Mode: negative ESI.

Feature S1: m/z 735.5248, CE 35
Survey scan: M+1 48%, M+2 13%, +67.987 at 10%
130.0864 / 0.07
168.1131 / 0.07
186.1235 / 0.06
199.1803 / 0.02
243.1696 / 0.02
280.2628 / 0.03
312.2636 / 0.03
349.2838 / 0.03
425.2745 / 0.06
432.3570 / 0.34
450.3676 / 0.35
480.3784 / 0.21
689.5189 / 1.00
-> Ion formula probably C40H71N4O8-. Estimated probability 0.67. Observed at 209 s.
Peak formulas, by exact mass: 130.0864 = C6H12NO2-; 168.1131 = C8H14N3O-; 186.1235 = C8H16N3O2-; 425.2745 = C21H37N4O5-; 432.3570 = C26H46N3O2-; 450.3676 = C26H48N3O3-; 689.5189 = C39H69N4O6- (CH2O2 lost)

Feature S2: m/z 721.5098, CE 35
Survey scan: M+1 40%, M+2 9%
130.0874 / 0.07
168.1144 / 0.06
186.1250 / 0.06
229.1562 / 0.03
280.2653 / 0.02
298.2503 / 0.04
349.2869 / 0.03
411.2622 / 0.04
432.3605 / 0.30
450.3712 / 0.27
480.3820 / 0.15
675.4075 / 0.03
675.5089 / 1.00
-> Ion formula probably C39H69N4O8-. Estimated probability 0.77. Observed at 210 s.
Peak formulas, by exact mass: 130.0874 = C6H12NO2-; 168.1144 = C8H14N3O-; 186.1250 = C8H16N3O2-; 411.2622 = C20H35N4O5-; 432.3605 = C26H46N3O2-; 675.5089 = C38H67N4O6- (CH2O2 lost)

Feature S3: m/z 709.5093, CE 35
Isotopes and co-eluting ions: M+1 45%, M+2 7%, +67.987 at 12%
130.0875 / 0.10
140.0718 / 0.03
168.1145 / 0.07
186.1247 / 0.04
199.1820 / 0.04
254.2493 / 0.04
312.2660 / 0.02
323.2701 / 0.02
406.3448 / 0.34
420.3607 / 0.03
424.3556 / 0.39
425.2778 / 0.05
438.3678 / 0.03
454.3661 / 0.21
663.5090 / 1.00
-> Ion formula probably C38H69N4O8-. Estimated probability 0.55. Observed at 211 s.
Peak formulas, by exact mass: 130.0875 = C6H12NO2-; 168.1145 = C8H14N3O-; 186.1247 = C8H16N3O2-; 406.3448 = C24H44N3O2-; 425.2778 = C21H37N4O5-; 663.5090 = C37H67N4O6- (CH2O2 lost)

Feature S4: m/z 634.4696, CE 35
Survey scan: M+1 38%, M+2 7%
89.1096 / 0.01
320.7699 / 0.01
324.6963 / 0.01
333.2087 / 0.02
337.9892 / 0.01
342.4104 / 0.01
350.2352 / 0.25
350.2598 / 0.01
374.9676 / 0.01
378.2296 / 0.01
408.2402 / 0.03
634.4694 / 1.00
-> Ion formula probably C34H68NO7S-. Estimated probability 0.65. Observed at 213 s.
Peak formulas, by exact mass: 350.2352 = C17H36NO4S-; 378.2296 = C18H36NO5S-; 408.2402 = C19H38NO6S-; 634.4694 = precursor

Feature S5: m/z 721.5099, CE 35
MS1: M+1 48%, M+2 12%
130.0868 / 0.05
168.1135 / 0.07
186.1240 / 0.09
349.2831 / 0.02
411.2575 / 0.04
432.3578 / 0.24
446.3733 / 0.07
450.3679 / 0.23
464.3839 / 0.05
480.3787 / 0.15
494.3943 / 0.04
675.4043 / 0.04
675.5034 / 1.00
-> Ion formula probably C39H69N4O8-. Estimated probability 0.77. Observed at 213 s.
Peak formulas, by exact mass: 130.0868 = C6H12NO2-; 168.1135 = C8H14N3O-; 186.1240 = C8H16N3O2-; 432.3578 = C26H46N3O2-; 446.3733 = C27H48N3O2-; 450.3679 = C26H48N3O3-; 675.5034 = C38H67N4O6- (CH2O2 lost)

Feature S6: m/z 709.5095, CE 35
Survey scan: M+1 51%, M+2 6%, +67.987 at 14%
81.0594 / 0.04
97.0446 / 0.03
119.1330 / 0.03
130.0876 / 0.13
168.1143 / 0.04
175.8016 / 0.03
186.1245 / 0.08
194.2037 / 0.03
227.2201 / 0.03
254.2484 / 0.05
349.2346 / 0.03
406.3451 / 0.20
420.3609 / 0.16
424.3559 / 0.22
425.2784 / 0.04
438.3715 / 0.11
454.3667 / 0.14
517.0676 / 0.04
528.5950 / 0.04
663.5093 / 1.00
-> Ion formula probably C38H69N4O8-. Estimated probability 0.55. Observed at 214 s.
Peak formulas, by exact mass: 130.0876 = C6H12NO2-; 168.1143 = C8H14N3O-; 186.1245 = C8H16N3O2-; 254.2484 = C16H32NO-; 406.3451 = C24H44N3O2-; 420.3609 = C25H46N3O2-; 663.5093 = C37H67N4O6- (CH2O2 lost)

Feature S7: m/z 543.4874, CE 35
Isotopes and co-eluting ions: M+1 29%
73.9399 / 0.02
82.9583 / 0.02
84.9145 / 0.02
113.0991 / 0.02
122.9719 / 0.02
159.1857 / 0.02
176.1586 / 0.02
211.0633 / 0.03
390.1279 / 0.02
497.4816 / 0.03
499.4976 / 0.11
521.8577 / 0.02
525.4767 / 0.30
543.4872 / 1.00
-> Mass differences fit H2O to 525.4767, CO2 to 499.4976. Formula candidates: C35H63N2O2- (55% of fragment height). Under C35H63N2O2-: main product ions: 525.4767 C35H61N2O-, 499.4976 C34H63N2-, 497.4816 C34H61N2-, 159.1857 C9H23N2-. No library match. Observed at 214 s.

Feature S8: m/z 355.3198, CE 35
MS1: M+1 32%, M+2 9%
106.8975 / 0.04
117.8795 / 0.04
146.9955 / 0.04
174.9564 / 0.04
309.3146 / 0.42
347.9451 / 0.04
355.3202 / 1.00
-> Ion formula probably C22H43O3-. Estimated probability 0.67. Observed at 215 s.
Peak formulas, by exact mass: 309.3146 = C21H41O- (CH2O2 lost); 355.3202 = precursor

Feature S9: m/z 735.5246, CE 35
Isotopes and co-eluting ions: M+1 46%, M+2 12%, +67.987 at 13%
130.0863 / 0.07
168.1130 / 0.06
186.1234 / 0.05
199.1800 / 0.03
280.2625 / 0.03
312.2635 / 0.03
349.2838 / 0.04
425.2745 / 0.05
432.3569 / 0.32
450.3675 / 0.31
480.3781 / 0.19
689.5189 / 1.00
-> Ion formula probably C40H71N4O8-. Estimated probability 0.67. Observed at 216 s.
Peak formulas, by exact mass: 130.0863 = C6H12NO2-; 168.1130 = C8H14N3O-; 186.1234 = C8H16N3O2-; 425.2745 = C21H37N4O5-; 432.3569 = C26H46N3O2-; 450.3675 = C26H48N3O3-; 689.5189 = C39H69N4O6- (CH2O2 lost)

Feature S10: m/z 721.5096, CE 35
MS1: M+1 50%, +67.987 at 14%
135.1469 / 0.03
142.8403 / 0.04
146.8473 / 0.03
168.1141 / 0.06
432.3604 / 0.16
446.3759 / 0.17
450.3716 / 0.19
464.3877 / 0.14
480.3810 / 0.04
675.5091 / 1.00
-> Ion formula probably C39H69N4O8-. A better scan would help confirm this. Estimated probability 0.75. Observed at 216 s.
Peak formulas, by exact mass: 168.1141 = C8H14N3O-; 432.3604 = C26H46N3O2-; 446.3759 = C27H48N3O2-; 675.5091 = C38H67N4O6- (CH2O2 lost)

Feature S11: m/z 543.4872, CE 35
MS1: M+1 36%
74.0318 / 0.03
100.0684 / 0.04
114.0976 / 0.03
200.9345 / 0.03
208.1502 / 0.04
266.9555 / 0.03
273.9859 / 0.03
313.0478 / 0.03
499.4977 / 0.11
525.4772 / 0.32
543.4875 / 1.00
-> Mass differences fit H2O to 525.4772, CO2 to 499.4977. Formula candidates: C35H63N2O2- (39% of fragment height). Under C35H63N2O2-: assigned ions: 525.4772 C35H61N2O-, 499.4977 C34H63N2-. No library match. Observed at 217 s.

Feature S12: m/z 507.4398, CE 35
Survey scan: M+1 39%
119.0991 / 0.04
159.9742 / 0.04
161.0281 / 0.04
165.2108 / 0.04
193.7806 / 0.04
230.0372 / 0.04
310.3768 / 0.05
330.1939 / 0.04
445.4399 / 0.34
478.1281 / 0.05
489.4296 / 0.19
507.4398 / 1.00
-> Ion formula probably C32H59O4-. Estimated probability 0.65. Observed at 218 s.
Peak formulas, by exact mass: 445.4399 = C31H57O- (CH2O3 lost); 489.4296 = C32H57O3- (H2O lost); 507.4398 = precursor

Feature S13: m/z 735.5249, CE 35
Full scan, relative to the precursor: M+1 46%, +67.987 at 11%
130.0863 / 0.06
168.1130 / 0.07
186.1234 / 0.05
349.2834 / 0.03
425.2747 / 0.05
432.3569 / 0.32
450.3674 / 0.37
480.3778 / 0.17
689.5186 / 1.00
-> Ion formula probably C40H71N4O8-. Estimated probability 0.67. Observed at 218 s.
Peak formulas, by exact mass: 130.0863 = C6H12NO2-; 168.1130 = C8H14N3O-; 186.1234 = C8H16N3O2-; 425.2747 = C21H37N4O5-; 432.3569 = C26H46N3O2-; 450.3674 = C26H48N3O3-; 480.3778 = C27H50N3O4-; 689.5186 = C39H69N4O6- (CH2O2 lost)

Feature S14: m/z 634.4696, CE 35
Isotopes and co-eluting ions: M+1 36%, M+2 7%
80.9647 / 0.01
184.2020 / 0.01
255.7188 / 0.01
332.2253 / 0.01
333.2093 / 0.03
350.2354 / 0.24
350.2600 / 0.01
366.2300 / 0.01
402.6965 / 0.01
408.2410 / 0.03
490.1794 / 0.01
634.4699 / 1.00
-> Ion formula probably C34H68NO7S-. Estimated probability 0.65. Observed at 219 s.
Peak formulas, by exact mass: 80.9647 = HO3S-; 333.2093 = C17H33O4S-; 350.2354 = C17H36NO4S-; 408.2410 = C19H38NO6S-; 634.4699 = precursor

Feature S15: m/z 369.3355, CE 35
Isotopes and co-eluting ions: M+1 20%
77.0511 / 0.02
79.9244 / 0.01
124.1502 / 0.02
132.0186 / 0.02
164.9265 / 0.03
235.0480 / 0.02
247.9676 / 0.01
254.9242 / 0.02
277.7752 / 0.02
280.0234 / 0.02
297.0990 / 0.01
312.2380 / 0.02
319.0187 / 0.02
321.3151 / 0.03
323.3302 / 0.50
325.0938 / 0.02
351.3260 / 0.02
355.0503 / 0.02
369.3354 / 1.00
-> The ion is C23H45O3-. A better scan would help confirm this. Estimated probability 0.91. Observed at 220 s.
Peak formulas, by exact mass: 321.3151 = C22H41O- (CH4O2 lost); 323.3302 = C22H43O- (CH2O2 lost); 369.3354 = precursor

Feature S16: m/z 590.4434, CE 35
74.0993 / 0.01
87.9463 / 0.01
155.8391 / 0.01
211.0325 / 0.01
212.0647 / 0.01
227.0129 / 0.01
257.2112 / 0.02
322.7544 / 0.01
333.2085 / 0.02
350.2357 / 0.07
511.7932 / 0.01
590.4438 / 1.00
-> C32H64NO6S-; most likely C32H65NO6S as [M-H]-. No structure assigned. Class: Fatty Acyls. A better scan would help confirm this. Estimated probability 0.89. Observed at 220 s.
Peak formulas, by exact mass: 257.2112 = C15H29O3-; 333.2085 = C17H33O4S-; 350.2357 = C17H36NO4S-; 590.4438 = precursor
Structure candidates for C32H65NO6S [M-H]-, most likely first: 0.38 CC(C)CCCCCCCCCCCC(O)C(CS(=O)(=O)O)NC(=O)C(O)CCCCCCCCCCC(C)C; 0.18 CCCCCCCCCCCCCCC(O)C(CS(=O)(=O)O)NC(=O)C(O)CCCCCCCCCCCCC; 0.44 something else

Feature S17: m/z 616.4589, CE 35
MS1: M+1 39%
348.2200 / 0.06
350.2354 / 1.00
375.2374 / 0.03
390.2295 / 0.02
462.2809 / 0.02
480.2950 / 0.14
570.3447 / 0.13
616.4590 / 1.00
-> Formula candidates: C37H62NO6- (60% of fragment height). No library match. Observed at 221 s.

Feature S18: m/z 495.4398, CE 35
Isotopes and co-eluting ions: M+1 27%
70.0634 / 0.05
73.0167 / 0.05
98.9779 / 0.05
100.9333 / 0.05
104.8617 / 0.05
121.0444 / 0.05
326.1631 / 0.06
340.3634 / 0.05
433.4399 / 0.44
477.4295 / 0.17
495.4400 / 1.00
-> Ion formula probably C31H59O4-. Estimated probability 0.65. Observed at 221 s.
Peak formulas, by exact mass: 433.4399 = C30H57O- (CH2O3 lost); 477.4295 = C31H57O3- (H2O lost); 495.4400 = precursor
Structure candidates for C31H60O4 [M-H]-, most likely first: 0.10 2,3-dihexyl-2-propan-2-ylhexadecanedioic acid, CCCCCCC(CCCCCCCCCCCCC(=O)O)C(CCCCCC)(C(=O)O)C(C)C; 0.04 hentriacontanedioic acid, O=C(O)CCCCCCCCCCCCCCCCCCCCCCCCCCCCCC(=O)O; 0.04 2,2-diheptyl-4-methylhexadecanedioic acid, CCCCCCCC(CCCCCCC)(CC(C)CCCCCCCCCCCC(=O)O)C(=O)O; 0.03 2,2-dihexyl-4-propan-2-ylhexadecanedioic acid, CCCCCCC(CCCCCC)(CC(CCCCCCCCCCCC(=O)O)C(C)C)C(=O)O; 0.79 something else

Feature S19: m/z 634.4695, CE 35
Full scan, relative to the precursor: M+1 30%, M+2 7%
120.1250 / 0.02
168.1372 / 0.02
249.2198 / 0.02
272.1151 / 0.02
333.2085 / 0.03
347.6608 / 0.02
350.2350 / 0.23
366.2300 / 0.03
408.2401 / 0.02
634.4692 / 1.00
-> Ion formula probably C34H68NO7S-. Class: Fatty Acyls. Estimated probability 0.65. Observed at 222 s.
Peak formulas, by exact mass: 168.1372 = C10H18NO-; 249.2198 = C17H29O-; 350.2350 = C17H36NO4S-; 366.2300 = C17H36NO5S-; 408.2401 = C19H38NO6S-; 634.4692 = precursor

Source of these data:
Sample origin: Homo sapiens
Mass spectrometer: Obitrap ID-X Tribrid
Run details: clinical group: deceased body donor; time: 219 days post-mortem; material: tibial bone; method: HILIC, negative ESI, metabolomics; decomposition stage: Skeletonised
Project: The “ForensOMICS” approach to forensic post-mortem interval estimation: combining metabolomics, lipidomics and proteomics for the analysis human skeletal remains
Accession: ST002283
